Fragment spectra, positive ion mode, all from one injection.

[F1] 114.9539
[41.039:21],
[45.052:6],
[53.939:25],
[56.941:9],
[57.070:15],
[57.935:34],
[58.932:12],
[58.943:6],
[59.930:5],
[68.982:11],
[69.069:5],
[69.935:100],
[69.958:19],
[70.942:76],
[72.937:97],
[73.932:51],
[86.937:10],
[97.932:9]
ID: Likely inorganic or metal-containing ion.

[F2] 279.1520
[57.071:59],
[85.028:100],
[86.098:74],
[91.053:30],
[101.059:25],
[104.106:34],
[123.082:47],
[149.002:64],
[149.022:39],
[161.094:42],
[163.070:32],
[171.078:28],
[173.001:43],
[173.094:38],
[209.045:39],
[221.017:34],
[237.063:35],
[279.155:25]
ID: By mass alone: 104.106 C5H14NO+. Commonly read as 104.106 (choline), though other structures fit.

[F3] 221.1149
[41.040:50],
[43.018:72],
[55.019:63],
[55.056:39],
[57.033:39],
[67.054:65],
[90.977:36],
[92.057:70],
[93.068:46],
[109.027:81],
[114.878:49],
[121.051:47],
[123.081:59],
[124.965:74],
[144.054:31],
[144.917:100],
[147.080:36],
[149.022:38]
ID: By mass alone: 123.081 C8H11O+, 67.054 C5H7+, 57.033 C3H5O+, 55.019 C3H3O+, 43.018 C2H3O+.

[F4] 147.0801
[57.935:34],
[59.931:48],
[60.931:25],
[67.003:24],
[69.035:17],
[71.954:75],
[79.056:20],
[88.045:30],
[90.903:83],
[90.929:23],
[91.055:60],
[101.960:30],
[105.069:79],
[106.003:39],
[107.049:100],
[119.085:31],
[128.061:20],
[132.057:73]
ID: Composition C10H11O+; not identified further. Some main peaks are unassigned, so the spectrum may be mixed.

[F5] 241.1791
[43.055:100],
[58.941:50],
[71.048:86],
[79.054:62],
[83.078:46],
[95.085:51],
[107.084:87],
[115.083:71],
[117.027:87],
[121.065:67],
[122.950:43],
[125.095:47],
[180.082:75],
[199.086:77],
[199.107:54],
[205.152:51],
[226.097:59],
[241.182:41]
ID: Composition C14H25O3+; not identified further. Some main peaks are unassigned, so the spectrum may be mixed.

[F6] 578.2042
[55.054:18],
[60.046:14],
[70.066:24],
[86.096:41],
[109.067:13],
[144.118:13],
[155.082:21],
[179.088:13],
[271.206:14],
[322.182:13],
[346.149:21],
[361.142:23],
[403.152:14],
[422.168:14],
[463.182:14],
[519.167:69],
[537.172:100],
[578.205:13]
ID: By mass alone: 155.082 C7H11N2O2+, 86.096 C5H12N+, 55.054 C4H7+. Commonly read as 86.096 (leucine or isoleucine immonium), though other structures fit.

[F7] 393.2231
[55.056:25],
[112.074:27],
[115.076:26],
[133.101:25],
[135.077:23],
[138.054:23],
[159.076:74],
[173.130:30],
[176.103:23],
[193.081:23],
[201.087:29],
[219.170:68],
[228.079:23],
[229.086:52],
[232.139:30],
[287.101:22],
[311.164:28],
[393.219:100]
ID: By mass alone: 159.076 C6H11N2O3+, 133.101 C10H13+, 115.076 C6H11O2+.

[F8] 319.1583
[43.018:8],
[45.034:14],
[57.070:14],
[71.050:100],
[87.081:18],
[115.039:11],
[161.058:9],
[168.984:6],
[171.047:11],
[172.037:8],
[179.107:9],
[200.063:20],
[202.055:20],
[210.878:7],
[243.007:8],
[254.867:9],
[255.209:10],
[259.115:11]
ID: By mass alone: 115.039 C5H7O3+, 87.081 C5H11O+, 71.050 C4H7O+, 57.070 C4H9+, 45.034 C2H5O+, 43.018 C2H3O+.

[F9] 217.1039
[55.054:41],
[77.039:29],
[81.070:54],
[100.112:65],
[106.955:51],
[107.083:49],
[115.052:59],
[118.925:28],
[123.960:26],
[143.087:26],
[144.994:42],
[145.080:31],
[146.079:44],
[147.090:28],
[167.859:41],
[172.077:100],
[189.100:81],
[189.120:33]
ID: By mass alone: 81.070 C6H9+, 77.039 C6H5+, 55.054 C4H7+.

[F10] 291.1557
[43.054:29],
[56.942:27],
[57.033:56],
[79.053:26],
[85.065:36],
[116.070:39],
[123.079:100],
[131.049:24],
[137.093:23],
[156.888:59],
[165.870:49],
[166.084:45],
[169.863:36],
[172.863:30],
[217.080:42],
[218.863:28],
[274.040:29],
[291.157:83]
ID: By mass alone: 116.070 C5H10NO2+, 85.065 C5H9O+, 57.033 C3H5O+, 43.054 C3H7+.

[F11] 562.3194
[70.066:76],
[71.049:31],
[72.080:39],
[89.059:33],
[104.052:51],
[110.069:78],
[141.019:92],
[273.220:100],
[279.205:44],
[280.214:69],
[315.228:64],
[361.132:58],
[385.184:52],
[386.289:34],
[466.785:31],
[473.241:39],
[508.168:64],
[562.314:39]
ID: Losses from the precursor: C6H8O6 to 386.289. By mass alone: 141.019 C6H5O4+, 89.059 C4H9O2+, 72.080 C4H10N+, 70.066 C4H8N+. Commonly read as 89.059 (polyethylene glycol unit), 70.066 (proline immonium), though other structures fit.

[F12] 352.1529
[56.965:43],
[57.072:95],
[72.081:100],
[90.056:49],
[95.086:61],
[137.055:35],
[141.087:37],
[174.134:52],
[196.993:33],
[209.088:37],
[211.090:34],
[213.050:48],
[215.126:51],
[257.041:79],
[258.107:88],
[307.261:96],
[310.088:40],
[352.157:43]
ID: By mass alone: 174.134 C6H16N5O+, 95.086 C7H11+, 72.081 C4H10N+.

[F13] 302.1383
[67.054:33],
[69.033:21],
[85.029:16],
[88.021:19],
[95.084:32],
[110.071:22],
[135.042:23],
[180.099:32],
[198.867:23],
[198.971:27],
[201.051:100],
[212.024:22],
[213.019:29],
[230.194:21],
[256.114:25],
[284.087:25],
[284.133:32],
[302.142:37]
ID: Composition C17H20NO4+; not identified further. A better scan would help confirm this. Some main peaks are unassigned, so the spectrum may be mixed.

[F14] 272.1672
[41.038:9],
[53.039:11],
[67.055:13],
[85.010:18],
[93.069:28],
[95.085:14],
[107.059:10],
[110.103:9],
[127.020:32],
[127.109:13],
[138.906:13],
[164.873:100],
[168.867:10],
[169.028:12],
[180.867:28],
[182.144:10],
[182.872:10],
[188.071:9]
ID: By mass alone: 95.085 C7H11+, 93.069 C7H9+, 67.055 C5H7+, 53.039 C4H5+, 41.038 C3H5+.

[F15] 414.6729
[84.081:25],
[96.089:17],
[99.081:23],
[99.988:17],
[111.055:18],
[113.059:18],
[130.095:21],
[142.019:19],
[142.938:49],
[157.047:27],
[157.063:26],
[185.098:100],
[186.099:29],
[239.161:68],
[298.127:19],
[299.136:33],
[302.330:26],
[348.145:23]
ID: By mass alone: 111.055 C5H7N2O+, 99.081 C6H11O+, 84.081 C5H10N+. Commonly read as 84.081 (lysine or pipecolate immonium), though other structures fit.

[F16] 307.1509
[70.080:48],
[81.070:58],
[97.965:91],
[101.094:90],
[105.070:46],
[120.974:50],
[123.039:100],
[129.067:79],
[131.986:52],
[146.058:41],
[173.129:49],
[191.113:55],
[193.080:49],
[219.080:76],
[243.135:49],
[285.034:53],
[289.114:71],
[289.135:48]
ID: Tentative composition C15H24NaO5+. Some main peaks are unassigned, so the spectrum may be mixed.

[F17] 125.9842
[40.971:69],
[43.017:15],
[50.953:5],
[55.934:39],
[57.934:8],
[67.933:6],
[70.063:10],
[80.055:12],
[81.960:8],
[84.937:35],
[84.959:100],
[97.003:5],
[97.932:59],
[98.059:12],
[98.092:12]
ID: Likely inorganic or metal-containing ion.

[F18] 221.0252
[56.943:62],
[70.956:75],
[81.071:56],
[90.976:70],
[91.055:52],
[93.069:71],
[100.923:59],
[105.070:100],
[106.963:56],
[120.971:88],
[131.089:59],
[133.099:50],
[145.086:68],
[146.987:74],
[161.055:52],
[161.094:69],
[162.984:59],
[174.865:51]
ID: No confident match or formula.

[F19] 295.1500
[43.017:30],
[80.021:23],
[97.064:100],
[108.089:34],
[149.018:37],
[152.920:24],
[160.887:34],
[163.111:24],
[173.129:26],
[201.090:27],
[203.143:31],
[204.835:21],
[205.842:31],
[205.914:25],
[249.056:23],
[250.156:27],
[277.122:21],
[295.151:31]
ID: By mass alone: 43.017 C2H3O+.

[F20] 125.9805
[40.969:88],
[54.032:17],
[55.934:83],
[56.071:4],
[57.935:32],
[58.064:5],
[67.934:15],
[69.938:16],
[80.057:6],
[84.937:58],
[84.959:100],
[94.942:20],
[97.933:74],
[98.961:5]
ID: Likely inorganic or metal-containing ion.

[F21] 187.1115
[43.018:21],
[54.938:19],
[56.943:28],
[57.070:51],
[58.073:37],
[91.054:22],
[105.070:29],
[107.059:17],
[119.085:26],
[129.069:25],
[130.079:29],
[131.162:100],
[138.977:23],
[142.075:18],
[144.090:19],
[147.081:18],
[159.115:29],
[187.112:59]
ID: Tentative composition C13H15O+. This spectrum alone may not be enough to confirm it.

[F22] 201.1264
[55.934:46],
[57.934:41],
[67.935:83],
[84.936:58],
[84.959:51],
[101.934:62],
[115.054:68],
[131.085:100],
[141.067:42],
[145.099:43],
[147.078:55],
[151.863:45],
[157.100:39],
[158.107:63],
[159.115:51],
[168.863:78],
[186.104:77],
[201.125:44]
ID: By mass alone: 131.085 C10H11+, 115.054 C9H7+.

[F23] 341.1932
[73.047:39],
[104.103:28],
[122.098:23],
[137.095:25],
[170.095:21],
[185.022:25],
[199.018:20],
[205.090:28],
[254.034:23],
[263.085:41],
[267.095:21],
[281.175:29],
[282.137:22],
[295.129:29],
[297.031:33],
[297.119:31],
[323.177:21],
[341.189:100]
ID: By mass alone: 170.095 C12H12N+.

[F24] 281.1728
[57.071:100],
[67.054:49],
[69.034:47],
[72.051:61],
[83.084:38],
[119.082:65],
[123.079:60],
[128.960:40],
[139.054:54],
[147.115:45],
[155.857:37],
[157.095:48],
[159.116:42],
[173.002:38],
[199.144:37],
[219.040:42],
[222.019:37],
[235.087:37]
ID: Tentative composition C14H26NaO4+. This spectrum alone may not be enough to confirm it.

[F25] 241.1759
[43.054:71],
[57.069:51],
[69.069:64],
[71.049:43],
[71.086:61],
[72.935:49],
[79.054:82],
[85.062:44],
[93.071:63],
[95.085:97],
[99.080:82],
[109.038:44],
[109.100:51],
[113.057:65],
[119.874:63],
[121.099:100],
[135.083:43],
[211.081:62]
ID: By mass alone: 71.086 C5H11+, 43.054 C3H7+.

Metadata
Organism or sample type: Homo sapiens
MS platform: 6545 Q-TOF LC/MS
Dataset: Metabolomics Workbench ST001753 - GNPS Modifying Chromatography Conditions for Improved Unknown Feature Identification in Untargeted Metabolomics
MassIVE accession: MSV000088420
